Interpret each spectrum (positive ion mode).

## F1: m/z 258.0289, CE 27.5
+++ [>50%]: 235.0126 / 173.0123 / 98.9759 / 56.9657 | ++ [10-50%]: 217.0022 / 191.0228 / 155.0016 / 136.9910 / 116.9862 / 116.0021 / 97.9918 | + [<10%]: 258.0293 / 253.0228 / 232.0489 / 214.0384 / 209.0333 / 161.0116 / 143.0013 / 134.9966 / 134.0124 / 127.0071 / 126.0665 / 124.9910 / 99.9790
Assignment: Probably not a sample metabolite as such: calcium adduct ion, CaC8H12NO6+.

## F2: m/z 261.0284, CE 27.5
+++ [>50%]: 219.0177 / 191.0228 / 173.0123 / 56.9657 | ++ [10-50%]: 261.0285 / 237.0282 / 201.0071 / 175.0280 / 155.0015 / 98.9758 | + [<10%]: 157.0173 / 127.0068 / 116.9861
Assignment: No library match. Formula candidates: C6H15O7P2+, score 0.82; C7H9N4O5S+, score 0.08. The first would be C6H14O7P2 as [M+H]+. Assuming C6H15O7P2+: assigned ions: 219.0177 C4H13O6P2+, 201.0071 C4H11O5P2+, 191.0228 C3H13O5P2+, 175.0280 C3H13O4P2+, 173.0123 C3H11O4P2+, 157.0173 C3H11O3P2+, 155.0015 C3H9O3P2+, 116.9861 H7O3P2+. Precursor loses C2H2O to 219.0177, C2H4O2 to 201.0071, C3H2O3 to 175.0280, C6H10O5 to 98.9758.

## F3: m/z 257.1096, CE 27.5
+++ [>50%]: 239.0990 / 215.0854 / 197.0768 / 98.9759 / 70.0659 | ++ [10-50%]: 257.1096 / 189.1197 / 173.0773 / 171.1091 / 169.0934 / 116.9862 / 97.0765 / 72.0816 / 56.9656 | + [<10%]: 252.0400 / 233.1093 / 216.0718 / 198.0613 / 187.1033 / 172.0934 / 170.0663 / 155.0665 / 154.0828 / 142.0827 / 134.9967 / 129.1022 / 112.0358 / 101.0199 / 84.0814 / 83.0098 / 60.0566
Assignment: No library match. No formula scored well. Precursor loses H2O to 239.0990, C3H2O3 to 171.1091. Fragments with one fitting formula: 97.0765 C5H9N2+.

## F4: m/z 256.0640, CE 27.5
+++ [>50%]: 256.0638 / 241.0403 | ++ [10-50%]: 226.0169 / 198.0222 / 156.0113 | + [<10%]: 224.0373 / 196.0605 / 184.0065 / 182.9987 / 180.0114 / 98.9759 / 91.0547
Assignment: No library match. Formula candidates: C11H14NO4S+, score 0.87. The first would be C11H13NO4S as [M+H]+. Assuming C11H14NO4S+: main product ions: 226.0169 C9H8NO4S+, 224.0373 C10H10NO3S+, 198.0222 C8H8NO3S+, 196.0605 C9H10NO4+, 184.0065 C7H6NO3S+, 180.0114 C8H6NO2S+, 156.0113 C6H6NO2S+, 91.0547 C7H7+.

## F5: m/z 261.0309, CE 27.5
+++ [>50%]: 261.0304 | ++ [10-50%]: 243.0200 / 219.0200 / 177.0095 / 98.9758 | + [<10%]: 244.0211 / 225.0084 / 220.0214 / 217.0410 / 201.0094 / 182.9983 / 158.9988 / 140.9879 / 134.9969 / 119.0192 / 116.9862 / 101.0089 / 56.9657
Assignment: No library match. Formula candidates: C13H10O4P+, score 0.43. Precursor loses H2O to 243.0200, C2H2O to 219.0200, CO2 to 217.0410, C2H4O2 to 201.0094.

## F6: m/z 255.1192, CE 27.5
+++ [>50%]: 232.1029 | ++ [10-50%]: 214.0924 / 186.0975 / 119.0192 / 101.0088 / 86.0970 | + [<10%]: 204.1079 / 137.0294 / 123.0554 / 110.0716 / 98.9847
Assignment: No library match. No formula scored well. Fragments with one fitting formula: 110.0716 C5H8N3+.

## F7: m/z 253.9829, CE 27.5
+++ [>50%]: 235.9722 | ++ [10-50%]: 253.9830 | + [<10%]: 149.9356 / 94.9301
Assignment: Reads as inorganic or metal-containing ion.

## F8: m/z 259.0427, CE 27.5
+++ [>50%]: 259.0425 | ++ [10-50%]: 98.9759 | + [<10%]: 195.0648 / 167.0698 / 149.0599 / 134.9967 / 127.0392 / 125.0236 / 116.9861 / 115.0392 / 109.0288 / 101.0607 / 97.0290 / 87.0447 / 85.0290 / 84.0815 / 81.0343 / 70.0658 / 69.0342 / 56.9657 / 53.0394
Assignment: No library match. No formula scored well. Fragments with one fitting formula: 127.0392 C6H7O3+, 115.0392 C5H7O3+, 109.0288 C6H5O2+, 97.0290 C5H5O2+, 85.0290 C4H5O2+.

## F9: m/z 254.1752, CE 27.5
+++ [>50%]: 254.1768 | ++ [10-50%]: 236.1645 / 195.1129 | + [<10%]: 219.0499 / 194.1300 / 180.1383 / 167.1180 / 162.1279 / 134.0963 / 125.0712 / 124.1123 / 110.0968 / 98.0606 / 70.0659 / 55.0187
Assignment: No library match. No formula scored well. Precursor loses H2O to 236.1645. Fragments with one fitting formula: 162.1279 C11H16N+, 134.0963 C9H12N+, 124.1123 C8H14N+, 98.0606 C5H8NO+.

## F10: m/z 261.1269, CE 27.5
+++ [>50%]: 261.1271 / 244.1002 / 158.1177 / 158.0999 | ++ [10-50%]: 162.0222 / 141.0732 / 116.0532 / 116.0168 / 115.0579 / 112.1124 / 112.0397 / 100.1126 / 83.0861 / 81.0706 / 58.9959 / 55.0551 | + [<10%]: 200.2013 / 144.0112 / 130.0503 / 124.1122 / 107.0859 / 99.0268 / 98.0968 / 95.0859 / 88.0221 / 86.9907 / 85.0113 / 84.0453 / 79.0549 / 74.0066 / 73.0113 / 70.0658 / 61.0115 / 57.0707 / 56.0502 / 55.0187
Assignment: Tentatively 2-[(2-pentyl-1,3-thiazolidine-4-carbonyl)amino]acetic acid, CCCCCC1NC(C(=O)NCC(=O)O)CS1 or a related isomer (C11H20N2O3S, [M+H]+).
Candidates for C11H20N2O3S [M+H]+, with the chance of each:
0.65 2-[(2-pentyl-1,3-thiazolidine-4-carbonyl)amino]acetic acid, CCCCCC1NC(C(=O)NCC(=O)O)CS1
0.35 none of these
Annotated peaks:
55.0187 = C3H3O+
55.0551 = C4H7+
56.0502 = C3H6N+
57.0707 = C4H9+
58.9959 = C2H3S+
61.0115 = C2H5S+
70.0658 = C4H8N+
73.0113 = C3H5S+
74.0066 = C2H4NS+
79.0549 = C6H7+
81.0706 = C6H9+
83.0861 = C6H11+
84.0453 = C4H6NO+
85.0113 = C4H5S+
86.9907 = C3H3OS+
88.0221 = C3H6NS+
95.0859 = C7H11+
98.0968 = C6H12N+
99.0268 = C5H7S+
100.1126 = C6H14N+
107.0859 = C8H11+
112.0397 = C5H6NO2+
112.1124 = C7H14N+
115.0579 = C6H11S+
116.0168 = C4H6NOS+
116.0532 = C5H10NS+
124.1122 = C8H14N+
130.0503 = C5H8NO3+
141.0732 = C8H13S+
144.0112 = C5H6NO2S+
158.0999 = C8H16NS+
158.1177 = C8H16NO2+
162.0222 = C5H8NO3S+ loss of C6H13N
244.1002 = C11H18NO3S+ loss of NH3
261.1271 = precursor

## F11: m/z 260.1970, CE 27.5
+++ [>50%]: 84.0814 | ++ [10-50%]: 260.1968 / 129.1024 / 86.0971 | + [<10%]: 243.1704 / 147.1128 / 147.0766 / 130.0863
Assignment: Tentatively H-Lys-Leu-OH, CC(C)CC(NC(=O)C(N)CCCCN)C(=O)O or a related isomer (C12H25N3O3, [M+H]+). Likely class: Carboxylic acids and derivatives.
Candidates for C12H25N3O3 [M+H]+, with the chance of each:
0.57 H-Lys-Leu-OH, CC(C)CC(NC(=O)C(N)CCCCN)C(=O)O
0.04 Lysyl-Isoleucine, CCC(C)C(NC(=O)C(N)CCCCN)C(=O)O
0.39 none of these
Annotated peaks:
84.0814 = C5H10N+
86.0971 = C5H12N+
129.1024 = C6H13N2O+
130.0863 = C6H12NO2+
147.0766 = C5H11N2O3+
147.1128 = C6H15N2O2+
243.1704 = C12H23N2O3+ loss of NH3
260.1968 = precursor

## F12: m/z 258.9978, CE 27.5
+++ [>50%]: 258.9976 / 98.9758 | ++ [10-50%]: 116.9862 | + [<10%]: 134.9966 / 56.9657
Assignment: Reads as inorganic or metal-containing ion.

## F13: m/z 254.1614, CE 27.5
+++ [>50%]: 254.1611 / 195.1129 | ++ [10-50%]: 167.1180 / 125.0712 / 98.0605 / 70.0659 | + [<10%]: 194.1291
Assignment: Tentatively Verpacamide A, NC(N)=NCCCC1NC(=O)C2CCCN2C1=O or a related isomer (C11H19N5O2, [M+H]+).
Candidates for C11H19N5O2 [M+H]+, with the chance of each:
0.60 Verpacamide A, NC(N)=NCCCC1NC(=O)C2CCCN2C1=O
0.40 none of these
Annotated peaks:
70.0659 = C4H8N+
98.0605 = C5H8NO+
125.0712 = C6H9N2O+
167.1180 = C9H15N2O+ loss of C2H5N3O
194.1291 = C10H16N3O+ loss of CH4N2O
195.1129 = C10H15N2O2+ loss of CH5N3
254.1611 = precursor

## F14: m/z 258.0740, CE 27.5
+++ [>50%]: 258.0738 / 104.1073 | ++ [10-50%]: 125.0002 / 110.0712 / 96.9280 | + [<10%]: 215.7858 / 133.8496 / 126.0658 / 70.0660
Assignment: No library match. Formula candidates: C7H17NO7P+, score 0.12. Fragments with one fitting formula: 126.0658 C5H8N3O+, 110.0712 C5H8N3+, 104.1073 C5H14NO+. Commonly read as 110.0712 (histidine immonium), 104.1073 (choline), though other structures fit.

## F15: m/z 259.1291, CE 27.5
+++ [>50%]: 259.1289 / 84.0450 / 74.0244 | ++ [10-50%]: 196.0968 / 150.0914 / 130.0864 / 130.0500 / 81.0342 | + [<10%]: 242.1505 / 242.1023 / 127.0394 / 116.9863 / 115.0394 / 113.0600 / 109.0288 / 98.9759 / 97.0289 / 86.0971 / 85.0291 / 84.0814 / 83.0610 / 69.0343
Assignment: Ion C11H19N2O5+, likely [M+H]+ of C11H18N2O5; structure open.
Candidates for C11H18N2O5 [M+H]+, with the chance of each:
0.12 C=C(C)CC(NC(=O)CCC(N)C(=O)O)C(=O)O (in silico)
0.88 none of these
Annotated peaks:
69.0343 = C4H5O+
74.0244 = C2H4NO2+
81.0342 = C5H5O+
83.0610 = C4H7N2+
84.0450 = C4H6NO+
84.0814 = C5H10N+
85.0291 = C4H5O2+
86.0971 = C5H12N+
97.0289 = C5H5O2+
109.0288 = C6H5O2+
113.0600 = C6H9O2+
115.0394 = C5H7O3+
127.0394 = C6H7O3+
130.0500 = C5H8NO3+
130.0864 = C6H12NO2+
150.0914 = C9H12NO+
196.0968 = C10H14NO3+ loss of CH5NO2
242.1023 = C11H16NO5+ loss of NH3
259.1289 = precursor

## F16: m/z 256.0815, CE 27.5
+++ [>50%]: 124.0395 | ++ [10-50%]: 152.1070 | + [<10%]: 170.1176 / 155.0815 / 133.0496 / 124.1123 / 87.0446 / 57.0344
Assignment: [M+H]+ of C11H13NO6; best candidate, uncertain: ribosylnicotinic acid, O=C([O-])c1ccc[n+](C2OC(CO)C(O)C2O)c1.
Candidates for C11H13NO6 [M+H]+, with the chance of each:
0.67 ribosylnicotinic acid, O=C([O-])c1ccc[n+](C2OC(CO)C(O)C2O)c1
0.06 O=C([O-])c1ccc[n+](C2OCC(O)C(O)C2O)c1
0.27 none of these
Annotated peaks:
57.0344 = C3H5O+
87.0446 = C4H7O2+
124.0395 = C6H6NO2+
124.1123 = C8H14N+
133.0496 = C5H9O4+

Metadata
Organism listed for the study: Stemona japonica
Mass spectrometer: Q Exactive
Study: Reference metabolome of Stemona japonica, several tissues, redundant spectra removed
